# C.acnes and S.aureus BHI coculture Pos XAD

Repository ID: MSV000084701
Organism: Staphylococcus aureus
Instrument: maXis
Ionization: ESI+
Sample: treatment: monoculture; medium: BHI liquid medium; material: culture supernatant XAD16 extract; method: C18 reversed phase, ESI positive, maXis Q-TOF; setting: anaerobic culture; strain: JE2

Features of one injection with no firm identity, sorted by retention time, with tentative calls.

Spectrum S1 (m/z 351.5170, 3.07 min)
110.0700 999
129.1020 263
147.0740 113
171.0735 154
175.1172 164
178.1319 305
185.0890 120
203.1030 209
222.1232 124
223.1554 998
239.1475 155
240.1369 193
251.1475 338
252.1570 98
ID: Low-mass fragments fit 129.1020 C6H13N2O+, 110.0700 C5H8N3+.

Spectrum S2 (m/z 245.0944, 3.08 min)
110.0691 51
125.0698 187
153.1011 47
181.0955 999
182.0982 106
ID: [M+H]+ of C10H16N2O3S; a weak lead is Cyclo(L-Pro-OMet), C[S+]([O-])CCC1NC(=O)C2CCCN2C1=O or something close to it.
Annotated peaks: 181.0955 C9H13N2O2+ (CH4OS lost); 153.1011 C8H13N2O+ (C2H4O2S lost); 125.0698 C6H9N2O+
Chance of each structure for C10H16N2O3S [M+H]+: Cyclo(L-Pro-OMet), C[S+]([O-])CCC1NC(=O)C2CCCN2C1=O (63%); none of these (37%)

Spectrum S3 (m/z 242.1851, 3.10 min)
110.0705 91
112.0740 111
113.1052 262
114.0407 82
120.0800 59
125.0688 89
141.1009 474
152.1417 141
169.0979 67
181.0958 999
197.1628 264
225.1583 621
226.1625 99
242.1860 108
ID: Likely formula C12H23N3O2 ([M+H]+, ion C12H24N3O2+).
Annotated peaks: 242.1860 precursor; 225.1583 C12H21N2O2+ (NH3 lost); 197.1628 C11H21N2O+ (CH3NO lost); 152.1417 C10H18N+ (C2H6N2O2 lost); 141.1009 C7H13N2O+; 120.0800 C8H10N+; 112.0740 C6H10NO+; 110.0705 C5H8N3+
Chance of each structure for C12H23N3O2 [M+H]+: 3-(4-aminobutyl)-6-(2-methylpropyl)piperazine-2,5-dione, CC(C)CC1NC(=O)C(CCCCN)NC1=O (25%); 3-(4-aminobutyl)-6-[(2S)-butan-2-yl]piperazine-2,5-dione, CCC(C)C1NC(=O)C(CCCCN)NC1=O (in silico) (6%); none of these (69%)

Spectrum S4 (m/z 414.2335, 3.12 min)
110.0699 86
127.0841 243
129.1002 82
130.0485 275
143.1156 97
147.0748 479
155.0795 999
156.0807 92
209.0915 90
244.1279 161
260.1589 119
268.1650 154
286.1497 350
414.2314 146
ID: [M+H]+ of C18H31N5O6; a weak lead is CC(C)CC(NC(=O)CNC(=O)C1CCCN1)C(=O)NC(CCC(N)=O)C(=O)O or something close to it. Class: Polypeptides.
Annotated peaks: 414.2314 precursor; 286.1497 C11H20N5O4+; 260.1589 C11H22N3O4+; 244.1279 C10H18N3O4+; 209.0915 C10H13N2O3+; 155.0795 C7H11N2O2+; 147.0748 C5H11N2O3+; 130.0485 C5H8NO3+; 110.0699 C5H8N3+
Chance of each structure for C18H31N5O6 [M+H]+: CC(C)CC(NC(=O)CNC(=O)C1CCCN1)C(=O)NC(CCC(N)=O)C(=O)O (19%); CCC(C)C(NC(=O)CNC(=O)C1CCCN1)C(=O)NC(CCC(N)=O)C(=O)O (in silico) (5%); none of these (76%)

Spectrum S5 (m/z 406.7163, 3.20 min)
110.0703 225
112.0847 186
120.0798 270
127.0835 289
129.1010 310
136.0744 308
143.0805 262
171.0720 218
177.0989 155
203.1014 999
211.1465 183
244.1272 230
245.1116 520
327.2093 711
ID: Low-mass fragments fit 143.0805 C6H11N2O2+, 120.0798 C8H10N+.

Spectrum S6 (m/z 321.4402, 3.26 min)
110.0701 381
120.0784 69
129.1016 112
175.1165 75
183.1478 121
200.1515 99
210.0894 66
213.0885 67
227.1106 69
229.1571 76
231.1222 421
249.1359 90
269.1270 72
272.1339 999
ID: Low-mass fragments fit 110.0701 C5H8N3+.

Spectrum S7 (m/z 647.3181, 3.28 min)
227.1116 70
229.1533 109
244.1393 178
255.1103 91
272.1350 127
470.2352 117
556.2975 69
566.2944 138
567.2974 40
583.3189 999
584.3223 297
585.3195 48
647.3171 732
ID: Tentative composition C26H47N8O9S+.

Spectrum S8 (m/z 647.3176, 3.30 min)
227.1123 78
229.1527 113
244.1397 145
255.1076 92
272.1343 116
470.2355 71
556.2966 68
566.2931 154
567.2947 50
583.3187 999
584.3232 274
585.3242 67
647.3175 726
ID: Tentative composition C26H47N8O9S+.

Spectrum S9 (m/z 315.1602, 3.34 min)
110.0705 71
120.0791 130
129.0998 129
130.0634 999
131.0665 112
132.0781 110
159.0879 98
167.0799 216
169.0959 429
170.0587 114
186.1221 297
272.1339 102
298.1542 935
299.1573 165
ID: Low-mass fragments fit 130.0634 C9H8N+, 120.0791 C8H10N+.

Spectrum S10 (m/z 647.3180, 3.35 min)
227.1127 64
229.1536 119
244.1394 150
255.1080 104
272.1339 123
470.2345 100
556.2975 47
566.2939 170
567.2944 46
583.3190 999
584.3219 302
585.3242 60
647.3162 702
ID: Tentative composition C26H47N8O9S+.

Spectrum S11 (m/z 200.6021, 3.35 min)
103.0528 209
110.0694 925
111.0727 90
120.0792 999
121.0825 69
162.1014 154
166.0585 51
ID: Not annotated.

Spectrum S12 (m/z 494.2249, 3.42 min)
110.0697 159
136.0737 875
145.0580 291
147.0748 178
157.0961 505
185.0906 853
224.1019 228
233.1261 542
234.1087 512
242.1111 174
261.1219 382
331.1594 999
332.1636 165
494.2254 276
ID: [M+H]+ of C22H31N5O8; a weak lead is CC(NC(=O)CNC(=O)C(CO)NC(=O)C1CCCN1C(=O)C(N)Cc1ccc(O)cc1)C(=O)O or something close to it.
Annotated peaks: 494.2254 precursor; 331.1594 C13H23N4O6+; 261.1219 C14H17N2O3+; 242.1111 C10H16N3O4+; 233.1261 C13H17N2O2+; 224.1019 C10H14N3O3+; 185.0906 C8H13N2O3+; 157.0961 C7H13N2O2+; 147.0748 C5H11N2O3+; 110.0697 C5H8N3+
Chance of each structure for C22H31N5O8 [M+H]+: CC(NC(=O)CNC(=O)C(CO)NC(=O)C1CCCN1C(=O)C(N)Cc1ccc(O)cc1)C(=O)O (69%); none of these (31%)

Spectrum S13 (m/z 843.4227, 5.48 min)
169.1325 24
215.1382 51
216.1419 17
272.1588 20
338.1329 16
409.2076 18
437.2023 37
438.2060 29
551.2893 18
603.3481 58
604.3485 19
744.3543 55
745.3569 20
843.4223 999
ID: Likely formula C38H60N8O12 ([M+Na]+, ion C38H60N8NaO12+). This ion alone may not settle the call.
Annotated peaks: 843.4223 precursor; 744.3543 C35H50N7O11+ (C3H10NNaO lost); 169.1325 C9H17N2O+

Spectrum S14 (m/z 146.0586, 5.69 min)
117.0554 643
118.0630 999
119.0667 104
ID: Tentative composition C9H8NO+. A better scan would help confirm this.

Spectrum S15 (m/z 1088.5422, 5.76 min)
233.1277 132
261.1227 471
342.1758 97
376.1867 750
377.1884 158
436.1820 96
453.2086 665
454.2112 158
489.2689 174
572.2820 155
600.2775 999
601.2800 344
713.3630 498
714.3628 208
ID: Tentative composition C53H74N11O14+.
Annotated peaks: 261.1227 C14H17N2O3+; 233.1277 C13H17N2O2+

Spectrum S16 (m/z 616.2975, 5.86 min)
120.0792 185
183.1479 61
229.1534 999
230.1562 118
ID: Likely formula C30H41N5O9 ([M+H]+, ion C30H42N5O9+).
Annotated peaks: 229.1534 C11H21N2O3+; 183.1479 C10H19N2O+; 120.0792 C8H10N+
Chance of each structure for C30H41N5O9 [M+H]+: CCC(C)C(NC(=O)C1CCCN1C(=O)C(Cc1ccccc1)NC(=O)C(CCC(=O)O)NC(=O)C1CCC(=O)N1)C(=O)O (in silico) (7%); CC(C)CC(NC(=O)C1CCCN1C(=O)C(Cc1ccccc1)NC(=O)C(CCC(=O)O)NC(=O)C1CCC(=O)N1)C(=O)O (in silico) (4%); none of these (89%)

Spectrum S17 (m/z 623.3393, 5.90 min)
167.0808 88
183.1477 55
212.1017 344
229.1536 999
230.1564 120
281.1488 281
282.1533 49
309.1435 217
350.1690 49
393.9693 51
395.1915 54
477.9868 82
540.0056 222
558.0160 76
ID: Tentative composition C29H47N6O9+.
Annotated peaks: 350.1690 C17H24N3O5+; 229.1536 C11H21N2O3+; 212.1017 C9H14N3O3+; 183.1477 C10H19N2O+; 167.0808 C8H11N2O2+

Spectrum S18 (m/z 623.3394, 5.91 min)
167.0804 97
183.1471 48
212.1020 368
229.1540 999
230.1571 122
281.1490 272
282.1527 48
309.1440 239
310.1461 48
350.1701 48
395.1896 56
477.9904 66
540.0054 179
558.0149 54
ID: Tentative composition C29H47N6O9+.
Annotated peaks: 395.1896 C18H27N4O6+; 229.1540 C11H21N2O3+; 212.1020 C9H14N3O3+; 183.1471 C10H19N2O+; 167.0804 C8H11N2O2+

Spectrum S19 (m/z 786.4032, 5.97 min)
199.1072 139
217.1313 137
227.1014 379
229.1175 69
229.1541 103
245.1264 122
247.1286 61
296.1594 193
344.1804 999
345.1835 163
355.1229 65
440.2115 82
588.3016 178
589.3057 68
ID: Likely formula C38H55N7O11 ([M+H]+, ion C38H56N7O11+).
Annotated peaks: 245.1264 C14H17N2O2+; 229.1541 C11H21N2O3+; 217.1313 C13H17N2O+; 199.1072 C9H15N2O3+

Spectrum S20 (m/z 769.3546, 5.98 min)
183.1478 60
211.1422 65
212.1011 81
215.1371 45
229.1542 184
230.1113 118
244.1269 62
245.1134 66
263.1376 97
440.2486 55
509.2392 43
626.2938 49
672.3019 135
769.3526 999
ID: Likely formula C39H50N6O9 ([M+Na]+, ion C39H50N6NaO9+). This ion alone may not settle the call.
Annotated peaks: 769.3526 precursor; 244.1269 C10H18N3O4+; 230.1113 C9H16N3O4+; 215.1371 C10H19N2O3+; 212.1011 C9H14N3O3+; 211.1422 C11H19N2O2+; 183.1478 C10H19N2O+

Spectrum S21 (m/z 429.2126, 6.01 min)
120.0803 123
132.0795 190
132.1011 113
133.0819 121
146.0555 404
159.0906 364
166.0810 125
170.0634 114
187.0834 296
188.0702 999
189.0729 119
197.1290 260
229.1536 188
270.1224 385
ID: Tentative composition C22H29N4O5+.
Annotated peaks: 270.1224 C15H16N3O2+; 229.1536 C11H21N2O3+; 188.0702 C11H10NO2+; 166.0810 C4H12N3O4+; 159.0906 C10H11N2+; 146.0555 C4H8N3O3+; 132.1011 C6H14NO2+; 132.0795 C9H10N+; 120.0803 C8H10N+

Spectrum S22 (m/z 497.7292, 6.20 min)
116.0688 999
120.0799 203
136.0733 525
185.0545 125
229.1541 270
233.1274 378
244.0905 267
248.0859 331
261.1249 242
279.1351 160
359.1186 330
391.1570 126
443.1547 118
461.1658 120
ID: Low-mass fragments fit 120.0799 C8H10N+, 116.0688 C5H10NO2+.

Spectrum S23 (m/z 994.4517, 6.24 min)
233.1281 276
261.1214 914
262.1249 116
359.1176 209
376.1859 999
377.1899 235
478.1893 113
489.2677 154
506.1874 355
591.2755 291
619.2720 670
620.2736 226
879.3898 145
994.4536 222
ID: Tentative composition C47H64N9O15+.
Annotated peaks: 994.4536 precursor; 261.1214 C14H17N2O3+; 233.1281 C13H17N2O2+

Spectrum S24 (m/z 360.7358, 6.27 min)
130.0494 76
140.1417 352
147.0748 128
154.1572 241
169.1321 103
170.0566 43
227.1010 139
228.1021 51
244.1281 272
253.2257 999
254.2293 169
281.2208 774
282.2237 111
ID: Low-mass fragments fit 154.1572 C10H20N+, 147.0748 C5H11N2O3+, 140.1417 C9H18N+, 130.0494 C5H8NO3+.

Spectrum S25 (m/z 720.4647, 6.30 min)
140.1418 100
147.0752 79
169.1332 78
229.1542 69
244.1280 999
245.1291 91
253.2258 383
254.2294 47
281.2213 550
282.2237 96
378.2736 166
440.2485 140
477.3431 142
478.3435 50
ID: Low-mass fragments fit 169.1332 C9H17N2O+, 147.0752 C5H11N2O3+, 140.1418 C9H18N+.

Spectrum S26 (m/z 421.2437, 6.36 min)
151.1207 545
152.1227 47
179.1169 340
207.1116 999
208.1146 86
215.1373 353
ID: Likely formula C21H32N4O5 ([M+H]+, ion C21H33N4O5+).
Annotated peaks: 215.1373 C10H19N2O3+; 207.1116 C11H15N2O2+; 179.1169 C10H15N2O+

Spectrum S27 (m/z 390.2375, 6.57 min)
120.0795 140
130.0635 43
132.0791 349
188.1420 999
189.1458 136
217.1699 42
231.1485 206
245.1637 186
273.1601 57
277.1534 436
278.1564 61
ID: Tentative composition C21H32N3O4+.
Annotated peaks: 277.1534 C15H21N2O3+; 245.1637 C15H21N2O+; 231.1485 C14H19N2O+; 188.1420 C13H18N+; 132.0791 C9H10N+; 130.0635 C9H8N+; 120.0795 C8H10N+

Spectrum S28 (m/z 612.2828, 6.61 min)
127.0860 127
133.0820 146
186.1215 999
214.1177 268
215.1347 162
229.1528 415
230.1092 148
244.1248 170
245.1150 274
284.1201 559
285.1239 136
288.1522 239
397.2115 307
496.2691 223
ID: Low-mass fragments fit 127.0860 C6H11N2O+.

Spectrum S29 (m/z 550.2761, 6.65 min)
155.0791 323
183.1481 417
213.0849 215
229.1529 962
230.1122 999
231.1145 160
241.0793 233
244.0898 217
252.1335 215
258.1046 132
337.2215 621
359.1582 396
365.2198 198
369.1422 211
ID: Unassigned.
